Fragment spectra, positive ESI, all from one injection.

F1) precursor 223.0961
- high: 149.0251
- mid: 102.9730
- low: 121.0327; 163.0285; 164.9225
The ion is C12H15O4+. A better scan would help confirm this. Some main peaks are unassigned, so the spectrum may be mixed. Retention time: 67 s.

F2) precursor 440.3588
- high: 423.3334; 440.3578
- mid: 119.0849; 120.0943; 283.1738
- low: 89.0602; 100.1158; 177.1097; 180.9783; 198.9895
[M+NH4]+ of C22H46O7; a weak lead is CCCCCCCCCCOCCOCCOCCOCCOCCOCCO or something close to it. Likely class: Organooxygen compounds. Confidence 0.52. Retention time: 67 s.
Candidates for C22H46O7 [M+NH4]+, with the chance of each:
- CCCCCCCCCCOCCOCCOCCOCCOCCOCCO, p=0.52
- CCCCCC(CCC)COCCOCCOCCOCCOCCOCCO, p=0.04
- CCCCCCCC(C)COCCOCCOCCOCCOCCOCCO, p=0.04
- CC(C)CCCCCCCOCCOCCOCCOCCOCCOCCO, p=0.03
- something else, p=0.37
Fragment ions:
- 89.0602 C4H9O2+
- 119.0849 C9H11+
- 283.1738 C12H27O7+
- 423.3334 C22H47O7+ (loss of NH3)
- 440.3578 precursor

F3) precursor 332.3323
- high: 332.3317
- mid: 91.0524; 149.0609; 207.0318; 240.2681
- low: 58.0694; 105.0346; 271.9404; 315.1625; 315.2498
Tentative composition C23H42N+. A better scan would help confirm this. Retention time: 69 s.

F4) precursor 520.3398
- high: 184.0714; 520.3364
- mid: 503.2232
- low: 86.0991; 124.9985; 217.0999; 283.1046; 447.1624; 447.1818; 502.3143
The ion is C26H51NO7P+. Retention time: 70 s.

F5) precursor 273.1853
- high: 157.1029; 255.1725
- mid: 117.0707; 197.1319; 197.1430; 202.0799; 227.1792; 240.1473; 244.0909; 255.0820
Tentative composition C18H25O2+. Retention time: 72 s.

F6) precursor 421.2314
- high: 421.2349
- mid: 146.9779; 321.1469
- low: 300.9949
Tentative composition C18H39NaO7P+. A better scan would help confirm this. Retention time: 73 s.

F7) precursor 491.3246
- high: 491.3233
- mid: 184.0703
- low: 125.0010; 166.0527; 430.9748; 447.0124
Tentative composition C24H48N2O6P+. A better scan would help confirm this. Retention time: 73 s.

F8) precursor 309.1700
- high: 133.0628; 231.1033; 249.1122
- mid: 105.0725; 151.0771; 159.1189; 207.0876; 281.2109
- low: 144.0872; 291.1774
Tentative composition C17H25O5+. A better scan would help confirm this. Retention time: 74 s.

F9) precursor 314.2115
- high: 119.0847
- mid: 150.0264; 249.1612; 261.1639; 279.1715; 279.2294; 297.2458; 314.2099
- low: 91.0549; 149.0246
Low-mass fragments fit 119.0847 C9H11+, 91.0549 C7H7+. Formula candidates: C20H28NO2+ (score 0.31, explains 37%). Retention time: 74 s.

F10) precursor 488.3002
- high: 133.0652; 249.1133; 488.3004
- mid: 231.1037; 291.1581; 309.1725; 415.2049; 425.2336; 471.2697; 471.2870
Tentative composition C28H42NO6+. Confidence 0.89. Retention time: 78 s.
Fragment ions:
- 133.0652 C9H9O+
- 231.1037 C17H13N+•
- 249.1133 C14H17O4+
- 291.1581 C17H23O4+
- 309.1725 C20H23NO2+•
- 425.2336 C26H33O5+ (loss of C2H9NO)
- 488.3004 precursor

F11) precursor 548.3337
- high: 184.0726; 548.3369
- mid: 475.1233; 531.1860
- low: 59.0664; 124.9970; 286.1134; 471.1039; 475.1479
Tentative composition C27H51NO8P+. A better scan would help confirm this. Confidence 0.78. Retention time: 78 s.
Fragment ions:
- 184.0726 C5H15NO4P+
- 548.3369 precursor

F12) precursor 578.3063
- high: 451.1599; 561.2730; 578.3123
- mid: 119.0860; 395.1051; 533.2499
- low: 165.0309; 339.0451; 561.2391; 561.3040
Losses from the precursor: C2H7N to 533.2499. Low-mass fragments fit 119.0860 C9H11+. Formula candidates: C27H49NO10P+ (score 0.15, explains 77%). Retention time: 78 s.

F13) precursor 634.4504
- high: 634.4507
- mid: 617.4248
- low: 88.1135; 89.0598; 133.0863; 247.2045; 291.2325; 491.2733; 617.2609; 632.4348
Tentatively Nonoxynol-9, CCCCCCCCCc1ccc(OCCOCCOCCOCCOCCOCCOCCOCCOCCO)cc1 (C33H60O10, [M+NH4]+). Confidence 0.63. Retention time: 78 s.
Candidates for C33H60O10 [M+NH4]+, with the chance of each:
- Nonoxynol-9, CCCCCCCCCc1ccc(OCCOCCOCCOCCOCCOCCOCCOCCOCCO)cc1, p=0.63
- CCC(C)CCC(CC)c1ccc(OCCOCCOCCOCCOCCOCCOCCOCCOCCO)cc1, p=0.07
- CCC(C)CC(C)(CC)c1ccc(OCCOCCOCCOCCOCCOCCOCCOCCOCCO)cc1, p=0.06
- CCCCCCC(C)(C)c1ccc(OCCOCCOCCOCCOCCOCCOCCOCCOCCO)cc1, p=0.04
- something else, p=0.20
Fragment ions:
- 89.0598 C4H9O2+
- 133.0863 C6H13O3+
- 247.2045 C17H27O+
- 291.2325 C19H31O2+
- 617.4248 C33H61O10+ (loss of NH3)
- 634.4507 precursor

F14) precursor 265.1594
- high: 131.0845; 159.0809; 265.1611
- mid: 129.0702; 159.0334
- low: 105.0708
Low-mass fragments fit 129.0702 C10H9+. Formula candidates: C16H25OS+ (score 0.20, explains 86%). Retention time: 79 s.

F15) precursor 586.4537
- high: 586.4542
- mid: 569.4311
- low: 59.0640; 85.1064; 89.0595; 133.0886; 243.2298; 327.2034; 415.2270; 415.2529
The ion is C29H64NO10+. A better scan would help confirm this. Retention time: 80 s.

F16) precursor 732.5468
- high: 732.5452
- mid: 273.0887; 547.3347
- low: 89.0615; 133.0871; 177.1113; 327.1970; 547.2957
Tentative composition C36H78NO13+. The call may need more than this one scan. Confidence 0.53. Retention time: 81 s.
Candidates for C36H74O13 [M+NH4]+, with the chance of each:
- CCCCCCCCCCCCOCCOCCOCCOCCOCCOCCOCCOCCOCCOCCOCCOCCO, p=0.21
- something else, p=0.79
Fragment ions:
- 177.1113 C8H17O4+
- 327.1970 C21H27O3+
- 547.3347 C24H51O13+
- 732.5452 precursor

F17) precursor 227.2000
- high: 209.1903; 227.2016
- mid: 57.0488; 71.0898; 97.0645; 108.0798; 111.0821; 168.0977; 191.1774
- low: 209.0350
Likely formula C14H26O2 ([M+H]+, ion C14H27O2+). Confidence 0.82. Retention time: 82 s.
Candidates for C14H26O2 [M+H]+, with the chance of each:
- 10-pentyloxecan-2-one, CCCCCC1CCCCCCCC(=O)O1, p=0.16
- 9-hexyloxonan-2-one, CCCCCCC1CCCCCCC(=O)O1, p=0.12
- 5-(5-methylnonyl)oxolan-2-one, CCCCC(C)CCCCC1CCC(=O)O1, p=0.07
- 12-propyl-oxacyclododecan-2-one, CCCC1CCCCCCCCCC(=O)O1, p=0.03
- something else, p=0.62
Fragment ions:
- 97.0645 C6H9O+
- 209.1903 C14H25O+ (loss of H2O)
- 227.2016 precursor

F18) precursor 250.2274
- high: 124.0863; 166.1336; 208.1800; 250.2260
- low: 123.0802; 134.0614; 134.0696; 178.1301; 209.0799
Likely formula C15H27N3 ([M+H]+, ion C15H28N3+). Confidence 0.86. Retention time: 82 s.
Fragment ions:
- 124.0863 C6H10N3+
- 166.1336 C9H16N3+ (loss of C6H12)
- 208.1800 C12H22N3+ (loss of C3H6)
- 250.2260 precursor

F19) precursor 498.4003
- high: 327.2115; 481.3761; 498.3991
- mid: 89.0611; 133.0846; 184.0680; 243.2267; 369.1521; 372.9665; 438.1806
Tentative composition C25H56NO8+. A better scan would help confirm this. Retention time: 83 s.

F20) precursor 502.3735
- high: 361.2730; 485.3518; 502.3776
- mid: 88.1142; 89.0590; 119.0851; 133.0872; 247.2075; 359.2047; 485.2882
Low-mass fragments fit 119.0851 C9H11+, 89.0590 C4H9O2+. Commonly read as 89.0590 (polyethylene glycol unit), though other structures fit. Retention time: 83 s.

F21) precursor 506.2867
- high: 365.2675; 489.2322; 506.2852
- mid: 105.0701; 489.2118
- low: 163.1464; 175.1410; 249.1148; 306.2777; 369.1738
Tentative composition C24H45NO8P+. Likely class: Glycerophospholipids. Confidence 0.69. Retention time: 83 s.
Fragment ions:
- 105.0701 C8H9+
- 306.2777 C20H36NO+
- 365.2675 C22H37O4+
- 506.2852 precursor

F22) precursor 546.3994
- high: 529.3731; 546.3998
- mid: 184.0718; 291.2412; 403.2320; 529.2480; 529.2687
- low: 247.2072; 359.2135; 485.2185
The ion is C29H56NO8+. Likely class: Benzene and substituted derivatives. A better scan would help confirm this. Confidence 0.96. Retention time: 83 s.
Fragment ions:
- 403.2320 C20H35O8+
- 529.3731 C29H53O8+ (loss of NH3)
- 546.3998 precursor

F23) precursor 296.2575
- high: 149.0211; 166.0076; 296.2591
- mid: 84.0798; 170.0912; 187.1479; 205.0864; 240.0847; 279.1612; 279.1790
Tentative composition C18H34NO2+. Some main peaks are unassigned, so the spectrum may be mixed. Retention time: 87 s.

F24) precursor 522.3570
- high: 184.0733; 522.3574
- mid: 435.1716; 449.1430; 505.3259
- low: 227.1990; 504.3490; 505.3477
The ion is C26H53NO7P+. A better scan would help confirm this. Confidence 0.94. Retention time: 91 s.
Fragment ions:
- 184.0733 C5H15NO4P+
- 505.3259 C26H50O7P+ (loss of NH3)
- 522.3574 precursor

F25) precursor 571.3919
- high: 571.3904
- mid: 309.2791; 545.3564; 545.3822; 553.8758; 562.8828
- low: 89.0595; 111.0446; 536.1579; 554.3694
Losses from the precursor: NH3 to 554.3694. Low-mass fragments fit 111.0446 C6H7O2+, 89.0595 C4H9O2+. Commonly read as 89.0595 (polyethylene glycol unit), though other structures fit. Retention time: 91 s.

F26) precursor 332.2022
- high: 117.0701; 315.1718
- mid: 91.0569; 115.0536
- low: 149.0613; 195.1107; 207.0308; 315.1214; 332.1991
Low-mass fragments fit 117.0701 C9H9+, 115.0536 C9H7+. Retention time: 92 s.

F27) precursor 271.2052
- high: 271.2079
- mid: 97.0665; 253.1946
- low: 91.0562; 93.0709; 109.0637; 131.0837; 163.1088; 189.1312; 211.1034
Losses from the precursor: H2O to 253.1946. Retention time: 97 s.

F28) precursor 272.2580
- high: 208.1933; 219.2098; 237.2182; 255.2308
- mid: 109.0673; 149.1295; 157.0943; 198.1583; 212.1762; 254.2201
Unassigned. Retention time: 98 s.

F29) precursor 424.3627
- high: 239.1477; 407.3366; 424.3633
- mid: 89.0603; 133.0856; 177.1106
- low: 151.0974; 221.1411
Likely Laureth-5, CCCCCCCCCCCCOCCOCCOCCOCCOCCO or a close isomer (C22H46O6, [M+NH4]+). Likely class: Organooxygen compounds. Confidence 0.78. Retention time: 98 s.
Candidates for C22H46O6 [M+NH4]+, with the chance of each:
- Laureth-5, CCCCCCCCCCCCOCCOCCOCCOCCOCCO, p=0.78
- CCCCCCCCCCC(C)OCCOCCOCCOCCOCCO, p=0.04
- something else, p=0.18
Fragment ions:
- 239.1477 C10H23O6+
- 407.3366 C22H47O6+ (loss of NH3)
- 424.3633 precursor

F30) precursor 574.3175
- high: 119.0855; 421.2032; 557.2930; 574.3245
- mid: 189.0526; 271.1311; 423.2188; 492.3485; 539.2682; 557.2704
Losses from the precursor: NH3 to 557.2930. Low-mass fragments fit 119.0855 C9H11+. Retention time: 98 s.

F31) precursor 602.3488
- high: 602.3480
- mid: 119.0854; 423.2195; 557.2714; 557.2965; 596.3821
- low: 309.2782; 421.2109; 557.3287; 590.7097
Losses from the precursor: CH3NO to 557.3287. Low-mass fragments fit 119.0854 C9H11+. Retention time: 98 s.

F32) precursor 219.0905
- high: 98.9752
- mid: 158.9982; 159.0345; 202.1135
Reads as metal adduct ion. Confidence 0.71. Retention time: 100 s.

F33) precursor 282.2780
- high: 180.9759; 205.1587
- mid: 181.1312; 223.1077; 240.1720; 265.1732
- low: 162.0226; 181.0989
Tentative composition C18H36NO+. Retention time: 100 s.

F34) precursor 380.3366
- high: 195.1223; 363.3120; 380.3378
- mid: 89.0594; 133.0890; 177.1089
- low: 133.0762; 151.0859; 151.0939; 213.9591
Likely 3,6,9,12-Tetraoxatetracosan-1-ol, CCCCCCCCCCCCOCCOCCOCCOCCO or a close isomer (C20H42O5, [M+NH4]+). Likely class: Organooxygen compounds. Confidence 0.79. Retention time: 100 s.
Candidates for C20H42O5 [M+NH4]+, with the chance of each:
- 3,6,9,12-Tetraoxatetracosan-1-ol, CCCCCCCCCCCCOCCOCCOCCOCCO, p=0.79
- 2-[2-[2-[2-(3-methylundecoxy)ethoxy]ethoxy]ethoxy]ethanol, CCCCCCCCC(C)CCOCCOCCOCCOCCO, p=0.04
- something else, p=0.17
Fragment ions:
- 195.1223 C8H19O5+
- 363.3120 C20H43O5+ (loss of NH3)
- 380.3378 precursor

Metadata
Method: positive ion mode
Run type: pooled QC
Dataset: Metabolomics Workbench ST000675 - GNPS - Effects of rosiglitazone treatment on lipid composition
